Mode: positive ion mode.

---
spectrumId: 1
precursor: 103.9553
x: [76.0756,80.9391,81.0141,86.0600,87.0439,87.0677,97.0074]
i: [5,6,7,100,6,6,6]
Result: No confident match or formula. tR 1.5 min.

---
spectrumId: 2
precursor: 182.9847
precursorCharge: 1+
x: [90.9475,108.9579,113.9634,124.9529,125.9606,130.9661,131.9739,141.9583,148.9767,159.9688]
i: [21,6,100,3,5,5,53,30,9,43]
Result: Probably not a sample metabolite as such: iron adduct ion, FeC5H7N2O2+. Confidence 0.91. tR 2.2 min.

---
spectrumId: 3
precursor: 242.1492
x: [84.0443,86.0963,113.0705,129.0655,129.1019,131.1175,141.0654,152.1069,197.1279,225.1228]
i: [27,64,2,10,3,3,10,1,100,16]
annotation: ["C4H6NO+","C5H12N+",null,"C5H9N2O2+",null,null,"C6H9N2O2+",null,"C10H17N2O2+ (loss of CH3NO)","C11H17N2O3+ (loss of NH3)"]
Result: [M+H]+ of C11H19N3O3; a weak lead is CC(C)CC1NC(=O)C(CCC(N)=O)NC1=O or something close to it. Likely class: Carboxylic acids and derivatives. Confidence 0.63. tR 1.4 min.
Possible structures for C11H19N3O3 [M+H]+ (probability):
- CC(C)CC1NC(=O)C(CCC(N)=O)NC1=O, p=63%
- 3-(5-butan-2-yl-3,6-dioxopiperazin-2-yl)propanamide, CCC(C)C1NC(=O)C(CCC(N)=O)NC1=O (in silico), p=3%
- none of these, p=34%

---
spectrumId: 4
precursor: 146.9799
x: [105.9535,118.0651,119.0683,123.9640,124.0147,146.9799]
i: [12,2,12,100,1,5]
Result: Reads as inorganic or metal-containing ion. Confidence 0.65. tR 2.4 min.

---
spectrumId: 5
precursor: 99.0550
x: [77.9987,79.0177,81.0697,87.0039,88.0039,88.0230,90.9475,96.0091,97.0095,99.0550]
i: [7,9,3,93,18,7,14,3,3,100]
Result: The ion is C4H7N2O+. This scan alone may not settle the call. tR 2.1 min.

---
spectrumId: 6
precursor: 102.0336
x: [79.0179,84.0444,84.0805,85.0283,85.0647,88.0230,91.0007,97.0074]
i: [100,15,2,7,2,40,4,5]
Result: Unknown. tR 2.2 min.

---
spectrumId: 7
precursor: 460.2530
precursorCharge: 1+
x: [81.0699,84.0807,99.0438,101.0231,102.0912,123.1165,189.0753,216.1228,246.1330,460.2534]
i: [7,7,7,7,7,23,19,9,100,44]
annotation: ["C6H9+","C5H10N+","C5H7O2+","C4H5O3+","C5H12NO+","C9H15+","C8H13O5+","C10H18NO4+","C11H20NO5+","precursor"]
Result: Likely formula C22H37NO9 ([M+H]+, ion C22H38NO9+). Confidence 0.87. tR 2.1 min.
Possible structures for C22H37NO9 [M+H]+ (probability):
- COC(=O)CCC(=O)OC1CC(C)(C)N(CCOC(=O)CCC(=O)OCCO)C(C)(C)C1 (in silico), p=20%
- none of these, p=80%

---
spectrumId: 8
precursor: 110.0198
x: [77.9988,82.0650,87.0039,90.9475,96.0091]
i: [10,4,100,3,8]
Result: Probably not a sample metabolite as such: magnesium adduct ion, MgC2H4N3O+. This scan alone may not settle the call. Confidence 0.90. tR 1.9 min.

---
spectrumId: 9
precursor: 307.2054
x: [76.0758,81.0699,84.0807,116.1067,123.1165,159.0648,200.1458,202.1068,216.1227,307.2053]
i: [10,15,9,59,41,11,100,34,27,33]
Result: By mass alone: 123.1165 C9H15+, 84.0807 C5H10N+, 81.0699 C6H9+, 76.0758 C3H10NO+. tR 2.2 min.

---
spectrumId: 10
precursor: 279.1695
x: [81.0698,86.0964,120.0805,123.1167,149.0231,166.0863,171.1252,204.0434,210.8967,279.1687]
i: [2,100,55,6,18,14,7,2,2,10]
annotation: [null,"C5H12N+","C8H10N+","C9H15+","C8H5O3+","C9H12NO2+",null,null,null,"precursor"]
Result: [M+H]+ of C15H22N2O3; a weak lead is H-Leu-Phe-OH, CC(C)CC(N)C(=O)NC(Cc1ccccc1)C(=O)O or something close to it. Likely class: Carboxylic acids and derivatives. Confidence 0.51. tR 2.1 min.
Possible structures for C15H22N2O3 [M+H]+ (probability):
- H-Leu-Phe-OH, CC(C)CC(N)C(=O)NC(Cc1ccccc1)C(=O)O, p=51%
- H-Ile-Phe, CCC(C)C(N)C(=O)NC(Cc1ccccc1)C(=O)O, p=6%
- none of these, p=43%

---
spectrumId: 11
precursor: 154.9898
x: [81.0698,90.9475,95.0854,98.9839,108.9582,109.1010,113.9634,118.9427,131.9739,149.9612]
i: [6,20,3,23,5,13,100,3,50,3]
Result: Reads as inorganic or metal-containing ion. Confidence 0.80. tR 2.1 min.

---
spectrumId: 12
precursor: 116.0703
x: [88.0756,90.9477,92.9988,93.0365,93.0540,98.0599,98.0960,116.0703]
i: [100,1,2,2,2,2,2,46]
annotation: ["C4H10NO+ (loss of CO)",null,null,null,null,null,null,"precursor"]
Result: Likely formula C5H9NO2 ([M+H]+, ion C5H10NO2+). Confidence 0.87. tR 1.5 min.

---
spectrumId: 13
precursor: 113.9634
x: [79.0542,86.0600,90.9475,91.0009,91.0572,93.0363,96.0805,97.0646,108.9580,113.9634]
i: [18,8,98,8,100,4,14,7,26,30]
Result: Unassigned. tR 1.6 min.

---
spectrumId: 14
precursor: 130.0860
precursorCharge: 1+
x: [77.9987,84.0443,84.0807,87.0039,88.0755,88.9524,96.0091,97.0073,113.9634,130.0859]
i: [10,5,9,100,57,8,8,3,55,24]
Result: Likely formula C6H11NO2 ([M+H]+, ion C6H12NO2+). Some main peaks are unassigned, so the spectrum may be mixed. tR 1.5 min.

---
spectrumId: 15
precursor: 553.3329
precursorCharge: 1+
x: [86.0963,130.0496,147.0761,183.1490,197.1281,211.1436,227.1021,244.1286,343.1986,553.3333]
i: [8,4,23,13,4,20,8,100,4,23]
annotation: ["C5H12N+","C5H8NO3+","C5H11N2O3+","C10H19N2O+","C10H17N2O2+","C11H19N2O2+","C10H15N2O4+","C10H18N3O4+",null,"precursor"]
Result: [M+H]+ of C26H44N6O7; a weak lead is CC(C)CC(N)C(=O)N1CCCC1C(=O)NC(C(=O)N1CCCC1C(=O)NC(CCC(N)=O)C(=O)O)C(C)C or something close to it. Confidence 0.52. tR 1.9 min.
Possible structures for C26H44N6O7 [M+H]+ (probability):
- CC(C)CC(N)C(=O)N1CCCC1C(=O)NC(C(=O)N1CCCC1C(=O)NC(CCC(N)=O)C(=O)O)C(C)C, p=52%
- none of these, p=48%

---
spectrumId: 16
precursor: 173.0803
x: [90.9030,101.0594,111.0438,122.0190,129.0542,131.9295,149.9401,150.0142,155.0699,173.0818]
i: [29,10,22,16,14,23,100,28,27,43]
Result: The ion is C8H13O4+. May be an in-source fragment. Some main peaks are unassigned, so the spectrum may be mixed. tR 2.2 min.

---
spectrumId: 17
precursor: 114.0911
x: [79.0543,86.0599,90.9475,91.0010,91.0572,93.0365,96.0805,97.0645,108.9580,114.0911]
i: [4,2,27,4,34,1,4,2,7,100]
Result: The ion is C6H12NO+. tR 1.8 min.

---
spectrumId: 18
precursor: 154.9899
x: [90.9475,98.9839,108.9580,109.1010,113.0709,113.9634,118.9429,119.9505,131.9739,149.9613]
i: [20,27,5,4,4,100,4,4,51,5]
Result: Reads as inorganic or metal-containing ion. Confidence 0.80. tR 1.5 min.

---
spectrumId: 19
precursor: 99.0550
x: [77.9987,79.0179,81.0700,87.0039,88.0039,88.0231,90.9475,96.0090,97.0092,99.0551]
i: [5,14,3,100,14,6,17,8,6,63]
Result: The ion is C4H7N2O+. This scan alone may not settle the call. Some main peaks are unassigned, so the spectrum may be mixed. tR 1.4 min.

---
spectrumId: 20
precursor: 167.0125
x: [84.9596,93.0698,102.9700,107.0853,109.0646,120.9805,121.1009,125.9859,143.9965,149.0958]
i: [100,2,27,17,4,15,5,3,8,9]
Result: Reads as inorganic or metal-containing ion. Confidence 0.80. tR 2.2 min.

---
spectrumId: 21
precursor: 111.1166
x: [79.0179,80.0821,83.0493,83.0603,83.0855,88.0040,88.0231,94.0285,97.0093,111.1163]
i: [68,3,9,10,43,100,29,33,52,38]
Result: The ion is C8H15+. This scan alone may not settle the call. Some main peaks are unassigned, so the spectrum may be mixed. tR 1.9 min.

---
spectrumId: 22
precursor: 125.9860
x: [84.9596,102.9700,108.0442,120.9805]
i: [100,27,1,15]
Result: Probably not a sample metabolite as such: calcium adduct ion, CaC3H4NO2+. Confidence 0.65. tR 1.7 min.

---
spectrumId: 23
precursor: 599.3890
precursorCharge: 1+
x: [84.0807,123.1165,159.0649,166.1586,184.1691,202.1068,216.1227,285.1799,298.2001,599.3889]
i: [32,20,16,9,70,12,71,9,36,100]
annotation: ["C5H10N+","C9H15+","C7H11O4+","C11H20N+","C11H22NO+","C9H16NO4+","C10H18NO4+","C14H25N2O4+","C16H28NO4+","precursor"]
Result: Tentative composition C31H55N2O9+. Confidence 0.67. tR 1.9 min.

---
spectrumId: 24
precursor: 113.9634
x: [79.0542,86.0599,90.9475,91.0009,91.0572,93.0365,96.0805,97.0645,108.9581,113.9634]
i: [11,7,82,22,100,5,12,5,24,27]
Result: No annotation. tR 2.1 min.

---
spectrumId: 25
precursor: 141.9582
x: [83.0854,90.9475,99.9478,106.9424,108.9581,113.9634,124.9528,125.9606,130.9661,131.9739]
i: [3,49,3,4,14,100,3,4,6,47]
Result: Reads as inorganic or metal-containing ion. Confidence 0.80. tR 2.3 min.

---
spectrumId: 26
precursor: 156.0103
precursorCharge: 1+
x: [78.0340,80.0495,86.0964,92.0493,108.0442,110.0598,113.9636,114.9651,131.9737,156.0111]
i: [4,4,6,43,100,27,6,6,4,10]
annotation: [null,"C5H6N+ (loss of CO2S)",null,"C6H6N+ (loss of O2S)","C6H6NO+ (loss of OS)",null,"C3NO2S+ (loss of C3H6)",null,null,"precursor"]
Result: Likely Sulfanilic acid, Nc1ccc(S(=O)(=O)O)cc1 (C6H7NO3S, [M+H-H2O]+). Confidence 0.83. tR 2.3 min.
Possible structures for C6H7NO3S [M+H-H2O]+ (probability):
- Sulfanilic acid, Nc1ccc(S(=O)(=O)O)cc1, p=83%
- none of these, p=17%

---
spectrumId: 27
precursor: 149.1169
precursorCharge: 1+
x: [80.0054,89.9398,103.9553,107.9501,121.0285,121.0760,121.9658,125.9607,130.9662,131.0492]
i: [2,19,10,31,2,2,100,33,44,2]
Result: Reads as inorganic or metal-containing ion. Confidence 0.80. tR 1.5 min.

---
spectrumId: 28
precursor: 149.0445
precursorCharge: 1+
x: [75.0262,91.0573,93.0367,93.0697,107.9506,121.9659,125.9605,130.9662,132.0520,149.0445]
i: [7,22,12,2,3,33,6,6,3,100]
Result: No confident match or formula. tR 2.4 min.

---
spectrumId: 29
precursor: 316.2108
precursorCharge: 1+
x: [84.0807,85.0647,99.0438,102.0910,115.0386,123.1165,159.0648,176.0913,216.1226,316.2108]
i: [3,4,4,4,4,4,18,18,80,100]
annotation: ["C5H10N+","C5H9O+","C5H7O2+","C5H12NO+","C5H7O3+","C9H15+","C7H11O4+","C7H14NO4+","C10H18NO4+","precursor"]
Result: [M+H]+ of C16H29NO5; best candidate, uncertain: COC(=O)CCC(=O)OCCN1C(C)(C)CC(O)CC1(C)C. Confidence 0.66. tR 1.4 min.
Possible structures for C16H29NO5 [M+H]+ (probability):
- COC(=O)CCC(=O)OCCN1C(C)(C)CC(O)CC1(C)C, p=66%
- C=C(CC(=O)OC)OOCCN1C(C)(C)CC(O)CC1(C)C, p=6%
- COC(=O)CCC(=O)OCCN1C(C)(C)CCC(O)C1(C)C, p=3%
- none of these, p=25%

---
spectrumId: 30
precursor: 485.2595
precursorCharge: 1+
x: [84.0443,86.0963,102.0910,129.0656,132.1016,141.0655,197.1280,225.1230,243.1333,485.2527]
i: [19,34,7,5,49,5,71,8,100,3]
annotation: ["C4H6NO+","C5H12N+","C5H12NO+","C5H9N2O2+","C6H14NO2+","C6H9N2O2+","C10H17N2O2+","C11H17N2O3+","C11H19N2O4+",null]
Result: Tentative composition C22H37N4O8+. Likely class: Carboxylic acids and derivatives. Confidence 0.90. tR 1.9 min.

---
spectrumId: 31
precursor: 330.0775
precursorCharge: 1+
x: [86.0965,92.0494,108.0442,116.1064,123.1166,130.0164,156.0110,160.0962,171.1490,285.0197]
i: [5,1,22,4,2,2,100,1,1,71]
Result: Neutral losses: C2H7N to 285.0197. By mass alone: 108.0442 C6H6NO+. Formula candidates: C9H20N3O6S2+ 0.21; C17H16NO4S+ 0.13. tR 2.3 min.

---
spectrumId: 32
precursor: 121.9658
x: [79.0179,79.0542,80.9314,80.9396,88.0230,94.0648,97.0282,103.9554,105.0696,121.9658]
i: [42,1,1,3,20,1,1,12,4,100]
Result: Neutral losses: H2O to 103.9554. tR 1.4 min.

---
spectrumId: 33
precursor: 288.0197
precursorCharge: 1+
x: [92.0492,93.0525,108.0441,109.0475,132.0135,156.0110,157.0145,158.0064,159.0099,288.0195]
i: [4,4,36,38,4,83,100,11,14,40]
annotation: ["C6H6N+",null,"C6H6NO+",null,null,"C6H6NO2S+",null,null,"C6H7O3S+","precursor"]
Result: [M+H]+ of C10H10ClN3O3S; best candidate, uncertain: Cc1onc(NS(=O)(=O)c2ccc(N)cc2)c1Cl. Confidence 0.65. tR 2.3 min.
Possible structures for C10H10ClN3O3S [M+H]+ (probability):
- Cc1onc(NS(=O)(=O)c2ccc(N)cc2)c1Cl, p=65%
- none of these, p=35%

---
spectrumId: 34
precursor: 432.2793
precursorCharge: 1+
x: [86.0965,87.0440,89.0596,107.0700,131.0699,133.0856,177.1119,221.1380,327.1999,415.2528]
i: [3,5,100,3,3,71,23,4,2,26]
annotation: [null,"C4H7O2+","C4H9O2+",null,null,"C6H13O3+","C8H17O4+",null,null,"C18H39O10+ (loss of NH3)"]
Result: Likely Nonaethylene glycol, OCCOCCOCCOCCOCCOCCOCCOCCOCCO (C18H38O10, [M+NH4]+). Likely class: Organooxygen compounds. Confidence 0.88. tR 2.0 min.
Possible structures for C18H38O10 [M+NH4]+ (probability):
- Nonaethylene glycol, OCCOCCOCCOCCOCCOCCOCCOCCOCCO, p=88%
- none of these, p=12%

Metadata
Sample origin: Homo sapiens
Instrument: Q Exactive
Method: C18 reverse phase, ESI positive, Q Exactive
Material: tooth powder
Extract: methanol-water (1:1)
Clinical group: no disease reported
Data set: phase2 1000 teeth
Repository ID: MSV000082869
